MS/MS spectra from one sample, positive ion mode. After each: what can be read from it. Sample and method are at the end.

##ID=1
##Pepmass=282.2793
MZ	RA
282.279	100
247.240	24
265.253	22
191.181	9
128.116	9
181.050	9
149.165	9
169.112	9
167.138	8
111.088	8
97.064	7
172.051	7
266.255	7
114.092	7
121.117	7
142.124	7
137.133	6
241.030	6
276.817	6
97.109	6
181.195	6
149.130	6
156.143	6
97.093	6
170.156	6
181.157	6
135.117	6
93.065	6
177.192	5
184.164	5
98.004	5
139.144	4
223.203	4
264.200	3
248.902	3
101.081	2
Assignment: Tentative composition C18H36NO+. tR 7.5 min.

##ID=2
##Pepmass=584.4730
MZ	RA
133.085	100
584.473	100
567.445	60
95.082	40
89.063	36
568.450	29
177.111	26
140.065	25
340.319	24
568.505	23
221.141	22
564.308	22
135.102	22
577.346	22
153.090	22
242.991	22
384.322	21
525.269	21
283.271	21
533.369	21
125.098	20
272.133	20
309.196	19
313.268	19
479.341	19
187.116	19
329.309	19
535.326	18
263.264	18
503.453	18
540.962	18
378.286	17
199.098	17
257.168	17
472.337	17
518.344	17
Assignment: Tentative composition C30H66NO9+. tR 7.5 min.

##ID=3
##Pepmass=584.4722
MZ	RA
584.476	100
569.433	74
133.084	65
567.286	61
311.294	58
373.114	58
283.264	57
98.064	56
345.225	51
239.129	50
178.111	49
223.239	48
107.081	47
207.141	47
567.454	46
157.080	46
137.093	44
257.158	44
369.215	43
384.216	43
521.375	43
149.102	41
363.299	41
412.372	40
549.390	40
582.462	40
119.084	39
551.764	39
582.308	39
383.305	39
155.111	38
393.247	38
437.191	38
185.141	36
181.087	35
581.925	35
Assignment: Tentative composition C30H66NO9+. This scan alone may not settle the call. Some main peaks are unassigned, so the spectrum may be mixed. tR 7.6 min.

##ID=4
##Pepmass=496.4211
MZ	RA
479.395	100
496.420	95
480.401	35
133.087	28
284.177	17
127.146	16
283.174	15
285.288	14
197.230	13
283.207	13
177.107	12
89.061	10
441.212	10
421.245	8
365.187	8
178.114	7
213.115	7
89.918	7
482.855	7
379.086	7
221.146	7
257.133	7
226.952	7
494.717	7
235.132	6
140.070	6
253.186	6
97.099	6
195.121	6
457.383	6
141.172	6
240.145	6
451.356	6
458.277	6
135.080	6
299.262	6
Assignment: Tentative composition C26H58NO7+. tR 7.6 min.
Possible structures for C26H54O7 [M+NH4]+ (probability): 3,6,9,12,15,18-Hexaoxadotriacontan-1-ol, CCCCCCCCCCCCCCOCCOCCOCCOCCOCCOCCO, p=0.37; other, p=0.63
Peak assignments: m/z 496.420 C26H58NO7+ precursor; m/z 479.395 C26H55O7+; m/z 283.174 C12H27O7+; m/z 135.080 C9H11O+

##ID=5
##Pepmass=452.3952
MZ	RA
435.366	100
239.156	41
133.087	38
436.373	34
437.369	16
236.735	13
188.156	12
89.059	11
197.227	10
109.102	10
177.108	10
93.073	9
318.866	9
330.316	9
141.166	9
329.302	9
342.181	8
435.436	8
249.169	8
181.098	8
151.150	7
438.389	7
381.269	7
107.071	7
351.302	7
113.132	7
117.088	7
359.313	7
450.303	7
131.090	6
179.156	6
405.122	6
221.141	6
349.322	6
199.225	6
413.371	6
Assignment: Tentative composition C24H54NO6+. This scan alone may not settle the call. tR 7.6 min.

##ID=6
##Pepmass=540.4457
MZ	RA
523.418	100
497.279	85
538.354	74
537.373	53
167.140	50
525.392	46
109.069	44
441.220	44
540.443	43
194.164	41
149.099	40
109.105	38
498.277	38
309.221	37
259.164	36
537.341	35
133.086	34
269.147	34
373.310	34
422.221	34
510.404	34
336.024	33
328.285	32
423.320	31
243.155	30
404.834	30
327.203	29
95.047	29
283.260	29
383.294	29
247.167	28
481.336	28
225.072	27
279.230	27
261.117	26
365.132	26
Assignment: Precursor loses NH3 to 523.418. Fragments with one fitting formula: 133.086 C6H13O3+. tR 7.6 min.

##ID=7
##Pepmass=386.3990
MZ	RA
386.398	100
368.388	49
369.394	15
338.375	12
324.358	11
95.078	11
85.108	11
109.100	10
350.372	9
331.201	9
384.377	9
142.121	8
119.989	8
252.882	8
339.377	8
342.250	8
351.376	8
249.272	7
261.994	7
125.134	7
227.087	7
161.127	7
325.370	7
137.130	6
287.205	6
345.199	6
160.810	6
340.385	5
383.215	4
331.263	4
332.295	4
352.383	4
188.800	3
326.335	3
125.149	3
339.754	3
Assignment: Tentative composition C24H52NO2+. tR 7.8 min.

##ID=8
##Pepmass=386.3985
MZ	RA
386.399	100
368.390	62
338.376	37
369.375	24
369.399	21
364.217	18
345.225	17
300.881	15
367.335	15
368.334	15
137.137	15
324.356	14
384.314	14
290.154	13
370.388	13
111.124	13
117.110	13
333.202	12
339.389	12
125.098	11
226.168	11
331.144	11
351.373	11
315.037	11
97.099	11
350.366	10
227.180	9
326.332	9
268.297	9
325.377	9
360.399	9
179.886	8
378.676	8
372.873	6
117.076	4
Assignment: Composition C24H52NO2+; not identified further. This scan alone may not settle the call. tR 7.8 min.

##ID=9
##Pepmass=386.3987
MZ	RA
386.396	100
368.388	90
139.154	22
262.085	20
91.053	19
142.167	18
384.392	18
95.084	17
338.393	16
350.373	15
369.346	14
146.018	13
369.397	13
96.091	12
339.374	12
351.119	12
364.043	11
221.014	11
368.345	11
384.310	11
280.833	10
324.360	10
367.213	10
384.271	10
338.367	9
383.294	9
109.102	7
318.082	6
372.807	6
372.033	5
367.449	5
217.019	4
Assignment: Precursor loses H2O to 368.388. Tentative formulas, best first: C24H52NO2+ (16% of fragment height). tR 7.8 min.

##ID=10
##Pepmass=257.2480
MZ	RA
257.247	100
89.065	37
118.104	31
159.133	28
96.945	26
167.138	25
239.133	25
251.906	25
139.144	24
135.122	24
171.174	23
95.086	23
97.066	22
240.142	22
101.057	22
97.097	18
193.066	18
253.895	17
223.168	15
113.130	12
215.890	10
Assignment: Likely formula C16H32O2 ([M+H]+, ion C16H33O2+). Some main peaks are unassigned, so the spectrum may be mixed. tR 7.9 min.

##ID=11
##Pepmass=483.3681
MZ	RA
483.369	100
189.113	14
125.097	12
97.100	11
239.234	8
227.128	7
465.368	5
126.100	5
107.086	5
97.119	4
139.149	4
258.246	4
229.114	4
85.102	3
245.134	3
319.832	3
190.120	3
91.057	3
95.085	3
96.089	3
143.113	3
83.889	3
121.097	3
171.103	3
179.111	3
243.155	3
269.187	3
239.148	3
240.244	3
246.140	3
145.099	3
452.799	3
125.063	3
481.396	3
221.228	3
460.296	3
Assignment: Tentative composition C28H51O6+. Possibly formed in the source. tR 8.1 min.

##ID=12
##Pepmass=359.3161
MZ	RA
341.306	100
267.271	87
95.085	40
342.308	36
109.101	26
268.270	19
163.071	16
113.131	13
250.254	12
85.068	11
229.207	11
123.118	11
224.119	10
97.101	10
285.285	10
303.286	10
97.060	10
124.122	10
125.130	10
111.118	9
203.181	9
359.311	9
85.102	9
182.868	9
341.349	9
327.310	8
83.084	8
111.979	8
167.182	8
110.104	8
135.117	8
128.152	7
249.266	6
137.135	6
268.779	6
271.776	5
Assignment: Composition C21H43O4+; not identified further. This scan alone may not settle the call. Some main peaks are unassigned, so the spectrum may be mixed. tR 8.1 min.

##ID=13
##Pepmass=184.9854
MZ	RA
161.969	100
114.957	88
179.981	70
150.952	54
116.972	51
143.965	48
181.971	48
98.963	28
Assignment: Reads as inorganic or metal-containing ion. tR 8.9 min.

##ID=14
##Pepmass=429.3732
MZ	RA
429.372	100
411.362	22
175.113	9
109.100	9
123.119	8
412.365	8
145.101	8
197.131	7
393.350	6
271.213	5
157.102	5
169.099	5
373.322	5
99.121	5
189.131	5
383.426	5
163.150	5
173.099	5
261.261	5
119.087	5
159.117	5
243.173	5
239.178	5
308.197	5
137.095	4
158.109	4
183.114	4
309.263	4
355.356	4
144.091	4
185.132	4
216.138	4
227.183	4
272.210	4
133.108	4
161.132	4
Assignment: Composition C29H49O2+; not identified further. tR 8.9 min.

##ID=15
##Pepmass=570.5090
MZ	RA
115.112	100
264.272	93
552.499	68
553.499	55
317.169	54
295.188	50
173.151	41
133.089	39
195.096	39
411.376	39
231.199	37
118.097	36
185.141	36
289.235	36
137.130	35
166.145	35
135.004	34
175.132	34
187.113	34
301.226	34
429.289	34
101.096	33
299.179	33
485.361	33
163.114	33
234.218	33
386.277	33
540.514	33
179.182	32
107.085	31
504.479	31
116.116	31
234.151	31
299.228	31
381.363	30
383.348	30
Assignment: Tentative composition C34H68NO5+. Some main peaks are unassigned, so the spectrum may be mixed. tR 9.0 min.

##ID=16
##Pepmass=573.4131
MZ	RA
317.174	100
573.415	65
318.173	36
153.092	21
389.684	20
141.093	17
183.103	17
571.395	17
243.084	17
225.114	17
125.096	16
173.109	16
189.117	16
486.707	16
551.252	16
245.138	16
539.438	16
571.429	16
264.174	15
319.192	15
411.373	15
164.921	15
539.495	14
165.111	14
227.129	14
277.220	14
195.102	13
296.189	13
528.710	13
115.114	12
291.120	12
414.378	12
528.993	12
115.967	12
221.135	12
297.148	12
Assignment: Tentative composition C33H58NaO6+. tR 9.0 min.

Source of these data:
Sample origin: Homo sapiens
Instrument: maXis
Study design: Skin swabs from a single volunteer were collected at psoriasis lesions and at nearby healthy skin to compare skin metabolites. The design is a pilot observational comparison of lesional versus healthy skin, with blanks and empty swabs.
Run details: clinical group: healthy; material: skin swab; method: C18 reverse phase, ESI positive, maXis; extract: ethanol-water (1:1)
Data set: Metabolites of psoriasis vs healthy skin Pilot study
